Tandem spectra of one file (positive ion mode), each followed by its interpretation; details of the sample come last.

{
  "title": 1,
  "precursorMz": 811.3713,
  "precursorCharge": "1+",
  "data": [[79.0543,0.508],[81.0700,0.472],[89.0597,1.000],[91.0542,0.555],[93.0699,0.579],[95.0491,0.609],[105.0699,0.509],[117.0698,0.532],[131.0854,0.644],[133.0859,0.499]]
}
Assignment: Small ions: 131.0854 C10H11+, 117.0698 C9H9+, 105.0699 C8H9+, 95.0491 C6H7O+, 93.0699 C7H9+, 91.0542 C7H7+, 89.0597 C4H9O2+, 81.0700 C6H9+, 79.0543 C6H7+. Possible markers: 91.0542 (benzyl or tropylium), 89.0597 (polyethylene glycol unit). RT 357 s.

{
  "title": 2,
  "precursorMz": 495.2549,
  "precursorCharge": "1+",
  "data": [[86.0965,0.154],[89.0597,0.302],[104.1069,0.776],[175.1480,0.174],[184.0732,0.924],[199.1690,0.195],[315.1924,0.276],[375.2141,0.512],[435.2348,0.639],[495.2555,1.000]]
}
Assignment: Mass differences fit C2H4O2 to 435.2348, C6H12O6 to 315.1924. Small ions: 104.1069 C5H14NO+, 89.0597 C4H9O2+, 86.0965 C5H12N+. Possible markers: 104.1069 (choline), 89.0597 (polyethylene glycol unit). RT 358 s.

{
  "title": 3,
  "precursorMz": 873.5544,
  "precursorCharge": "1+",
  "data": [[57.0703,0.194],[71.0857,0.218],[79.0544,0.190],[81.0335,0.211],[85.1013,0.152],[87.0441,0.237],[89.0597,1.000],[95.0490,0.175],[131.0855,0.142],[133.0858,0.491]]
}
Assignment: Small ions: 131.0855 C10H11+, 95.0490 C6H7O+, 89.0597 C4H9O2+, 87.0441 C4H7O2+, 85.1013 C6H13+, 81.0335 C5H5O+, 79.0544 C6H7+, 71.0857 C5H11+, 57.0703 C4H9+. Possible markers: 89.0597 (polyethylene glycol unit). RT 358 s.

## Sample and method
Organism: Homo sapiens
Acquired on: Q Exactive
Study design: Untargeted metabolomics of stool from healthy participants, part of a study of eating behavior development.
Material: stool
Extract: ethanol-water (9:1)
Method: C18 RP-UHPLC, Q Exactive, positive mode
Clinical group: healthy
Data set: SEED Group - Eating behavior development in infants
